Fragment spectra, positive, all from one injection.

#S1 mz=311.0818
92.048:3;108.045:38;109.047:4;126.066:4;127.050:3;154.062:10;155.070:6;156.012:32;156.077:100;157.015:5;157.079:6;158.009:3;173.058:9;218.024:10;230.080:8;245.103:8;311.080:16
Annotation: [M+H]+ of C12H14N4O4S, probably Sulfadimethoxine, COc1cc(NS(=O)(=O)c2ccc(N)cc2)nc(OC)n1. Class: Benzene and substituted derivatives. Eluted at 276 s.
Fragment ions: 108.045: C6H6NO+ | 155.070: C8H11O3+ | 156.012: C6H6NO2S+ (piece *S(=O)(=O)c1ccc(N)cc1) | 156.077: C6H10N3O2+ (piece *Nc1cc(OC)nc(OC)n1) | 218.024: C6H8N3O4S+ (piece *S(=O)(=O)Nc1cc(OC)nc(OC)n1) | 245.103: C12H13N4O2+ loss of H2O2S | 311.080: C12H15N4O4S+ (precursor)
Structure candidates for C12H14N4O4S [M+H]+, most likely first: Sulfadimethoxine, COc1cc(NS(=O)(=O)c2ccc(N)cc2)nc(OC)n1: 78% | sulphamoprine, COc1cc(OC)nc(NS(=O)(=O)c2ccc(N)cc2)n1: 9% | Sulfadoxine, COc1ncnc(NS(=O)(=O)c2ccc(N)cc2)c1OC: 5% | other: 8%

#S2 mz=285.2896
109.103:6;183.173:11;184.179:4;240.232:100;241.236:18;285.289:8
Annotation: [M+H]+ of C17H36N2O; probably N-[3-(Dimethylamino)propyl]dodecanamide, CCCCCCCCCCCC(=O)NCCCN(C)C or a near isomer. Class: Fatty Acyls. Eluted at 369 s.
Fragment ions: 109.103: C8H13+ | 183.173: C12H23O+ | 240.232: C15H30NO+ loss of C2H7N | 285.289: C17H37N2O+ (precursor)
Structure candidates for C17H36N2O [M+H]+, most likely first: N-[3-(Dimethylamino)propyl]dodecanamide, CCCCCCCCCCCC(=O)NCCCN(C)C: 90% | other: 10%

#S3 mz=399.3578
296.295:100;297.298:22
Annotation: [M+H]+ of C23H46N2O3; probably pendecamaine, CCCCCCCCCCCCCCCC(=O)NCCC[N+](C)(C)CC(=O)[O-] or a near isomer. Class: Carboxylic acids and derivatives. Eluted at 459 s.
Fragment ions: 296.295: C19H38NO+
Structure candidates for C23H46N2O3 [M+H]+, most likely first: pendecamaine, CCCCCCCCCCCCCCCC(=O)NCCC[N+](C)(C)CC(=O)[O-]: 80% | other: 20%

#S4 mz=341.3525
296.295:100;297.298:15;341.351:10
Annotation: [M+H]+ of C21H44N2O; probably N-[3-(dimethylamino)propyl]hexadecanamide, CCCCCCCCCCCCCCCC(=O)NCCCN(C)C or a near isomer. Class: Fatty Acyls. Eluted at 465 s.
Fragment ions: 296.295: C19H38NO+ loss of C2H7N | 341.351: C21H45N2O+ (precursor)
Structure candidates for C21H44N2O [M+H]+, most likely first: N-[3-(dimethylamino)propyl]hexadecanamide, CCCCCCCCCCCCCCCC(=O)NCCCN(C)C: 74% | other: 26%

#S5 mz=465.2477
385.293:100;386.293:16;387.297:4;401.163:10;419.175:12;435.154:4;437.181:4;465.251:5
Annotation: [M+Na]+ of C20H42O8S; a weak lead is CCCCCCCCCCCCOCCOCCOCCOCCOS(=O)(=O)O or something close to it. Eluted at 474 s.
Fragment ions: 385.293: C20H42NaO5+ loss of SO3 | 465.251: C20H42NaO8S+ (precursor)
Structure candidates for C20H42O8S [M+Na]+, most likely first: CCCCCCCCCCCCOCCOCCOCCOCCOS(=O)(=O)O: 66% | other: 34%

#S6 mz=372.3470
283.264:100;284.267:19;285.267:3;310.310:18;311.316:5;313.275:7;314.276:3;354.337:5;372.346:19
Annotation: C22H46NO3+; most likely C22H45NO3 as [M+H]+. No structure assigned. Eluted at 493 s.
Fragment ions: 283.264: C18H35O2+ loss of C4H11NO | 310.310: C20H40NO+ loss of C2H6O2 | 313.275: C19H37O3+ loss of C3H9N | 354.337: C22H44NO2+ loss of H2O | 372.346: C22H46NO3+ (precursor)
Structure candidates for C22H46NO3 [M]+, most likely first: 2-hexadecanoyloxyethyl-(2-hydroxyethyl)-dimethylazanium, CCCCCCCCCCCCCCCC(=O)OCC[N+](C)(C)CCO: 11% | other: 89%

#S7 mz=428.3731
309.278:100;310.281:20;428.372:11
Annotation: [M]+ of C25H50NO4; a weak lead is CCCCCCCCC=CCCCCCCCC(=O)OCC[N+](C)(CCO)CCO or something close to it. Eluted at 495 s.
Fragment ions: 309.278: C20H37O2+ | 428.372: C25H50NO4+ (precursor)
Structure candidates for C25H50NO4 [M]+, most likely first: CCCCCCCCC=CCCCCCCCC(=O)OCC[N+](C)(CCO)CCO: 59% | other: 41%

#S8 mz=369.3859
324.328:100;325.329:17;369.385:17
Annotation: [M+H]+ of C23H48N2O; probably Stearamidopropyl dimethylamine, CCCCCCCCCCCCCCCCCC(=O)NCCCN(C)C or a near isomer. Class: Fatty Acyls. Eluted at 510 s.
Fragment ions: 324.328: C21H42NO+ loss of C2H7N | 369.385: C23H49N2O+ (precursor)
Structure candidates for C23H48N2O [M+H]+, most likely first: Stearamidopropyl dimethylamine, CCCCCCCCCCCCCCCCCC(=O)NCCCN(C)C: 80% | other: 20%

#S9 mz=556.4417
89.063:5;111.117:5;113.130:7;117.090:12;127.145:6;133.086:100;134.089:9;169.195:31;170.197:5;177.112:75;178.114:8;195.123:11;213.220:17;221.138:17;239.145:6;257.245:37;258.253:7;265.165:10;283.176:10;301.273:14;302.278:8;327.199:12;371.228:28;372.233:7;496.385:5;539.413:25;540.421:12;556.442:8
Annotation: [M+NH4]+ of C28H58O9; a weak lead is Octaethylene glycol monododecyl ether, CCCCCCCCCCCCOCCOCCOCCOCCOCCOCCOCCOCCO or something close to it. Class: Organooxygen compounds. Eluted at 515 s.
Fragment ions: 111.117: C8H15+ | 117.090: C6H13O2+ | 133.086: C6H13O3+ | 169.195: C12H25+ | 177.112: C8H17O4+ | 195.123: C8H19O5+ | 213.220: C14H29O+ | 221.138: C10H21O5+ | 239.145: C17H19O+ | 257.245: C16H33O2+ | 265.165: C12H25O6+ | 283.176: C12H27O7+ | 301.273: C18H37O3+ | 327.199: C14H31O8+ | 371.228: C16H35O9+ | 496.385: C25H54NO8+ loss of C3H8O | 539.413: C28H59O9+ loss of NH3 | 556.442: C28H62NO9+ (precursor)
Structure candidates for C28H58O9 [M+NH4]+, most likely first: Octaethylene glycol monododecyl ether, CCCCCCCCCCCCOCCOCCOCCOCCOCCOCCOCCOCCO: 60% | other: 40%

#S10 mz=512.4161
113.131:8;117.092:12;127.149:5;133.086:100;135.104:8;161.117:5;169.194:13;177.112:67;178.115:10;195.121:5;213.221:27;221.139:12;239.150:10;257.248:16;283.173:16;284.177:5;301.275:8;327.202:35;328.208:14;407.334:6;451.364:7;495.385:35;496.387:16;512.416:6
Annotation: [M+NH4]+ of C26H54O8; a weak lead is Dodecylheptaglycol, CCCCCCCCCCCCOCCOCCOCCOCCOCCOCCOCCO or something close to it. Class: Organooxygen compounds. Eluted at 516 s.
Fragment ions: 113.131: C8H17+ | 117.092: C6H13O2+ | 127.149: C9H19+ | 133.086: C6H13O3+ | 161.117: C8H17O3+ | 169.194: C12H25+ | 177.112: C8H17O4+ | 195.121: C8H19O5+ | 213.221: C14H29O+ | 221.139: C10H21O5+ | 239.150: C10H23O6+ | 257.248: C16H33O2+ | 283.173: C12H27O7+ | 327.202: C14H31O8+ | 407.334: C22H47O6+ | 451.364: C24H51O7+ loss of C2H7NO | 495.385: C26H55O8+ loss of NH3 | 512.416: C26H58NO8+ (precursor)
Structure candidates for C26H54O8 [M+NH4]+, most likely first: Dodecylheptaglycol, CCCCCCCCCCCCOCCOCCOCCOCCOCCOCCOCCO: 64% | other: 36%

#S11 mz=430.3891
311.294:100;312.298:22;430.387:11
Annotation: [M]+ of C25H52NO4; a weak lead is bis(2-hydroxyethyl)-methyl-(2-octadecanoyloxyethyl)azanium, CCCCCCCCCCCCCCCCCC(=O)OCC[N+](C)(CCO)CCO or something close to it. Eluted at 531 s.
Fragment ions: 311.294: C20H39O2+ | 430.387: C25H52NO4+ (precursor)
Structure candidates, most likely first: bis(2-hydroxyethyl)-methyl-(2-octadecanoyloxyethyl)azanium, CCCCCCCCCCCCCCCCCC(=O)OCC[N+](C)(CCO)CCO as [M]+: 62% | 2-(2-prop-2-enoxyethoxy)ethyl octadecanoate, C=CCOCCOCCOC(=O)CCCCCCCCCCCCCCCCC as [M+NH4]+: 4% | 2-[2-[2-(methylamino)ethoxy]ethoxy]ethyl octadecanoate, CCCCCCCCCCCCCCCCCC(=O)OCCOCCOCCNC as [M+H]+: 3% | other: 31%

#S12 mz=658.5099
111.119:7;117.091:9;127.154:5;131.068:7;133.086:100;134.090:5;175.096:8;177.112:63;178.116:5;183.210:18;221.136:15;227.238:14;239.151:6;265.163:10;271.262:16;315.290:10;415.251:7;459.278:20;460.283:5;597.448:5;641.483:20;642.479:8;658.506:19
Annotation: C33H72NO11+; most likely C33H68O11 as [M+NH4]+. No structure assigned. Class: Organooxygen compounds. Eluted at 540 s.
Fragment ions: 117.091: C6H13O2+ | 133.086: C6H13O3+ | 175.096: C8H15O4+ | 177.112: C8H17O4+ | 183.210: C13H27+ | 221.136: C10H21O5+ | 227.238: C15H31O+ | 265.163: C12H25O6+ | 271.262: C17H35O2+ | 315.290: C19H39O3+ | 415.251: C18H39O10+ | 459.278: C20H43O11+ | 641.483: C33H69O11+ loss of NH3 | 642.479: C32H68NO11+ loss of CH4 | 658.506: C33H72NO11+ (precursor)
Structure candidates for C33H68O11 [M+NH4]+, most likely first: C13-Alcohol-10-ethoxylate, CCCCCCCCCCCCCOCCOCCOCCOCCOCCOCCOCCOCCOCCOCCO: 26% | CC(C)CCCCCCCCCCOCCOCCOCCOCCOCCOCCOCCOCCOCCOCCO: 9% | other: 65%

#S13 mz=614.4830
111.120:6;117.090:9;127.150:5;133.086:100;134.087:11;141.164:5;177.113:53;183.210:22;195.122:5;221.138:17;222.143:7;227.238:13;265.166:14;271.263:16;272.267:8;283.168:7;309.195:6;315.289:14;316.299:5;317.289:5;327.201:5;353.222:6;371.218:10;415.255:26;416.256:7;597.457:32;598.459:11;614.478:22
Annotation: [M+NH4]+ of C31H64O10; a weak lead is CCCCCCCCCCCCCOCCOCCOCCOCCOCCOCCOCCOCCOCCO or something close to it. Class: Organooxygen compounds. Eluted at 541 s.
Fragment ions: 117.090: C6H13O2+ | 127.150: C9H19+ | 133.086: C6H13O3+ | 141.164: C10H21+ | 177.113: C8H17O4+ | 183.210: C13H27+ | 195.122: C8H19O5+ | 221.138: C10H21O5+ | 227.238: C15H31O+ | 265.166: C12H25O6+ | 271.263: C17H35O2+ | 283.168: C19H23O2+ | 315.289: C19H39O3+ | 316.299: C22H38N+ | 327.201: C14H31O8+ | 415.255: C18H39O10+ | 597.457: C31H65O10+ loss of NH3 | 614.478: C31H68NO10+ (precursor)
Structure candidates for C31H64O10 [M+NH4]+, most likely first: CCCCCCCCCCCCCOCCOCCOCCOCCOCCOCCOCCOCCOCCO: 37% | CC(C)CCCCCCCCCCOCCOCCOCCOCCOCCOCCOCCOCCOCCO: 6% | CCCCCCCCCCC(C)COCCOCCOCCOCCOCCOCCOCCOCCOCCO: 4% | other: 53%

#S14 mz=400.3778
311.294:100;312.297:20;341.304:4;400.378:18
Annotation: [M]+ of C24H50NO3; a weak lead is 2-hydroxyethyl-dimethyl-(2-octadecanoyloxyethyl)azanium, CCCCCCCCCCCCCCCCCC(=O)OCC[N+](C)(C)CCO or something close to it. Eluted at 543 s.
Fragment ions: 311.294: C20H39O2+ loss of C4H11NO | 400.378: C24H50NO3+ (precursor)
Structure candidates for C24H50NO3 [M]+, most likely first: 2-hydroxyethyl-dimethyl-(2-octadecanoyloxyethyl)azanium, CCCCCCCCCCCCCCCCCC(=O)OCC[N+](C)(C)CCO: 59% | other: 41%

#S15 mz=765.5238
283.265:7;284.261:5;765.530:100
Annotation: Tentative composition C38H78NaO13+. This ion alone may not settle the call. Eluted at 562 s.
Fragment ions: 283.265: C18H35O2+ | 765.530: C38H78NaO13+ (precursor)

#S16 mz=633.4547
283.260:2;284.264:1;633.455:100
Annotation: C32H66NaO10+; most likely C32H66O10 as [M+Na]+. No structure assigned. This ion alone may not settle the call. Eluted at 569 s.
Fragment ions: 283.260: C18H35O2+ | 633.455: C32H66NaO10+ (precursor)

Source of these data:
Source given for the study: Homo sapiens
Mass spectrometer: maXis
Preparation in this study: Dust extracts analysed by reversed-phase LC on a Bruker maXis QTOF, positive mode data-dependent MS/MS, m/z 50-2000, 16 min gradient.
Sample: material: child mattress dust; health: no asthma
Project: Mattress Dust
Accession: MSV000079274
